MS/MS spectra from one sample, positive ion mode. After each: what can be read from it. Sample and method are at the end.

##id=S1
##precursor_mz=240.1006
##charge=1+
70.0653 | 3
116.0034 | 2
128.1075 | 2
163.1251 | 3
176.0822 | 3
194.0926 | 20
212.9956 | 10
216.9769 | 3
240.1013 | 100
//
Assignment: By mass alone: 128.1075 C7H14NO+, 70.0653 C4H8N+. Possible markers: 70.0653 (proline immonium). RT = 31 s

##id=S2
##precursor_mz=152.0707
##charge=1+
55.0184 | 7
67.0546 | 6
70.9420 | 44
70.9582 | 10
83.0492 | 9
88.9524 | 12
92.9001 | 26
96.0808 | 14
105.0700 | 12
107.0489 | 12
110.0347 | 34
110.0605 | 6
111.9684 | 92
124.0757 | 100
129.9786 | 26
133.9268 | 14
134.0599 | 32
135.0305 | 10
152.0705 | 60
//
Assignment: The ion is C8H10NO2+. Another ion of the same compound would help confirm this. RT = 35 s

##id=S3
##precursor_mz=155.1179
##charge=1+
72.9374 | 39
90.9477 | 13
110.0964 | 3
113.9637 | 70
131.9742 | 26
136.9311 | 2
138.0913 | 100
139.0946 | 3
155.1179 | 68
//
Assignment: Best ion formula, uncertain: C8H15N2O+. RT = 40 s

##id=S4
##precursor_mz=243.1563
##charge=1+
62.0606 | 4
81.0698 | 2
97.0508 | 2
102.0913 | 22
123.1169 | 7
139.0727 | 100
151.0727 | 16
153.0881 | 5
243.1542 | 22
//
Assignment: Not annotated. RT = 123 s

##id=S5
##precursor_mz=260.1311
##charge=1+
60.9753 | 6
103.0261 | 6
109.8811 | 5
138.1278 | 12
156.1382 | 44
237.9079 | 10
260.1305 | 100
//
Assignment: The ion is C12H22NO3S+. This scan alone may not settle the call. Confidence 0.93. RT = 127 s.
Peak formulas, by exact mass: 260.1305 C12H22NO3S+ precursor; 156.1382 C9H18NO+; 138.1278 C9H16N+; 60.9753 CHOS+

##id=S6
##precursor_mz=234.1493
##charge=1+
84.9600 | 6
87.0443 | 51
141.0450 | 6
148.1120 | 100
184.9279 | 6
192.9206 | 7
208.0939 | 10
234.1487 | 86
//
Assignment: Best ion formula, uncertain: C14H20NO2+. Confidence 0.73. RT = 148 s.
Peak formulas, by exact mass: 234.1487 C14H20NO2+ precursor; 148.1120 C10H14N+ (loss of C4H6O2); 87.0443 C4H7O2+

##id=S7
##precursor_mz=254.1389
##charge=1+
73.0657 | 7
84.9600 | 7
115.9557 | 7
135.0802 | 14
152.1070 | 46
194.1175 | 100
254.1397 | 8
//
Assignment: Best ion formula, uncertain: C13H20NO4+. Confidence 0.50. RT = 155 s.
Peak formulas, by exact mass: 254.1397 C13H20NO4+ precursor; 194.1175 C11H16NO2+ (loss of C2H4O2); 152.1070 C9H14NO+; 135.0802 C9H11O+; 73.0657 C4H9O+

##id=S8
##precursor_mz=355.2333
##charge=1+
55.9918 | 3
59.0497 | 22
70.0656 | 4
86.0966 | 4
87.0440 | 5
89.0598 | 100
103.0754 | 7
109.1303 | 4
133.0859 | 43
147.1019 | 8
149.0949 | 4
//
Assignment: Tentatively COCCOCCOCCOCCOCCOCCOCCCO or a related isomer (C16H34O8, [M+H]+). Confidence 0.51. RT = 169 s.
Chance of each structure for C16H34O8 [M+H]+: COCCOCCOCCOCCOCCOCCOCCOC (23%); COCCOCCOCCOCCOCCOCCOCCCO (5%); not listed (72%)
Peak formulas, by exact mass: 147.1019 C7H15O3+; 133.0859 C6H13O3+; 103.0754 C5H11O2+; 89.0598 C4H9O2+; 87.0440 C4H7O2+; 59.0497 C3H7O+

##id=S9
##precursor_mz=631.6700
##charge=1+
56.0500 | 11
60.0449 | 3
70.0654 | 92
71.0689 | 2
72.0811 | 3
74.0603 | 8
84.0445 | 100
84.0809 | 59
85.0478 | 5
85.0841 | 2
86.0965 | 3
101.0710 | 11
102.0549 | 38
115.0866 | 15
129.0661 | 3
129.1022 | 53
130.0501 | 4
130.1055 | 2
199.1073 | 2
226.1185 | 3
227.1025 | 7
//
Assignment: By mass alone: 129.1022 C6H13N2O+, 115.0866 C5H11N2O+, 102.0549 C4H8NO2+, 101.0710 C4H9N2O+, 84.0809 C5H10N+, 84.0445 C4H6NO+, 74.0603 C3H8NO+, 70.0654 C4H8N+, 56.0500 C3H6N+. Possible markers: 84.0809 (lysine or pipecolate immonium), 84.0445 (glutamate or glutamine fragment), 70.0654 (proline immonium). RT = 178 s

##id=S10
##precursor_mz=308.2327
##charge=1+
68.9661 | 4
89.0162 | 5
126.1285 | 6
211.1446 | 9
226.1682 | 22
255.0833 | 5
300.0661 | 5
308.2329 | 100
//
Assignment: Candidate ion formulas, none certain: C17H30N3O2+, score 0.13. RT = 180 s

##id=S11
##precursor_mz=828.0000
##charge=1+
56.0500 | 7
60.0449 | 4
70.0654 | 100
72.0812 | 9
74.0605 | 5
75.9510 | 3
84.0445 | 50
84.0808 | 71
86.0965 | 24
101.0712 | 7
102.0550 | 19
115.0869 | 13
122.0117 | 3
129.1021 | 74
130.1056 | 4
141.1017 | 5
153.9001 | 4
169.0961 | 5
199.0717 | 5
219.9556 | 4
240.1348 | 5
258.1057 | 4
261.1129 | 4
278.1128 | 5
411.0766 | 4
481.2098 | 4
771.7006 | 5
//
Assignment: By mass alone: 129.1021 C6H13N2O+, 115.0869 C5H11N2O+, 102.0550 C4H8NO2+, 101.0712 C4H9N2O+, 86.0965 C5H12N+, 84.0808 C5H10N+, 84.0445 C4H6NO+, 72.0812 C4H10N+, 70.0654 C4H8N+, 56.0500 C3H6N+. Possible markers: 86.0965 (leucine or isoleucine immonium), 84.0808 (lysine or pipecolate immonium), 84.0445 (glutamate or glutamine fragment). RT = 182 s

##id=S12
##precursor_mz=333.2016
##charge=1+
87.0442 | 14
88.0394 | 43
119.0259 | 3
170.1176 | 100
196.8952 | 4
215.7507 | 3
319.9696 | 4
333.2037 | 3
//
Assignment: Best ion formula, uncertain: C15H29N2O6+. Confidence 0.73. RT = 184 s.
Peak formulas, by exact mass: 333.2037 C15H29N2O6+ precursor; 170.1176 C9H16NO2+; 88.0394 C3H6NO2+; 87.0442 C4H7O2+

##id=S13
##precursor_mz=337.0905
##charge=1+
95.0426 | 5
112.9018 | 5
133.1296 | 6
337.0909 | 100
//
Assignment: The ion is C15H14N4NaO4+. Another ion of the same compound would help confirm this. RT = 186 s

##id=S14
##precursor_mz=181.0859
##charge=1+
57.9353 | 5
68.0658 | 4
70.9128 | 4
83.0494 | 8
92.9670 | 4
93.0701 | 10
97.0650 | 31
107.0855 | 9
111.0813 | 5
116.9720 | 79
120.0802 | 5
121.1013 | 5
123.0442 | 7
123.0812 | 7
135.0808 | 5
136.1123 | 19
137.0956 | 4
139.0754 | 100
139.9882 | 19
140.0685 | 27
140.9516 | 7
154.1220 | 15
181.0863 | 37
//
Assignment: The ion is C10H13O3+. This scan alone may not settle the call. RT = 188 s

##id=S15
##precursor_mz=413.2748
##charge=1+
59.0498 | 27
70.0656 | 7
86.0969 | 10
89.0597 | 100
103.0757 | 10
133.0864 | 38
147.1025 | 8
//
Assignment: By mass alone: 133.0864 C6H13O3+, 103.0757 C5H11O2+, 89.0597 C4H9O2+, 86.0969 C5H12N+, 70.0656 C4H8N+, 59.0498 C3H7O+. Possible markers: 133.0864 (polyethylene glycol unit), 89.0597 (polyethylene glycol unit). RT = 191 s

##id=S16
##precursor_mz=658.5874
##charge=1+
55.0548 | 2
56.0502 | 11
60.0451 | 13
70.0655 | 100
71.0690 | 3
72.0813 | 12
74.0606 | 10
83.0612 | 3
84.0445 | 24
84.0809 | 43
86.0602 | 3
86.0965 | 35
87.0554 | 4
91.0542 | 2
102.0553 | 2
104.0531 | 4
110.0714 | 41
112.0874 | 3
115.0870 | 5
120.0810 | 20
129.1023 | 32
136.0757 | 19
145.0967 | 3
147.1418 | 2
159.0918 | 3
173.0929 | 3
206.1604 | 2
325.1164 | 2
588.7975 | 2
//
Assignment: By mass alone: 136.0757 C8H10NO+, 129.1023 C6H13N2O+, 120.0810 C8H10N+, 110.0714 C5H8N3+, 86.0965 C5H12N+, 84.0809 C5H10N+, 84.0445 C4H6NO+, 74.0606 C3H8NO+, 72.0813 C4H10N+, 70.0655 C4H8N+. Possible markers: 136.0757 (tyrosine immonium), 120.0810 (phenylalanine immonium), 110.0714 (histidine immonium). Candidate ion formulas, none certain: C41H76N3O3+, score 0.13. RT = 199 s

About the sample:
Source: Mus musculus
MS platform: Q Exactive
Preparation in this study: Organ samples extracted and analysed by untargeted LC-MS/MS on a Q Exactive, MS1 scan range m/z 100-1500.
This injection: material: brain; sex: female
Data set: ABX 3D Mouse Plates 22-28
Tags: 3DMouse
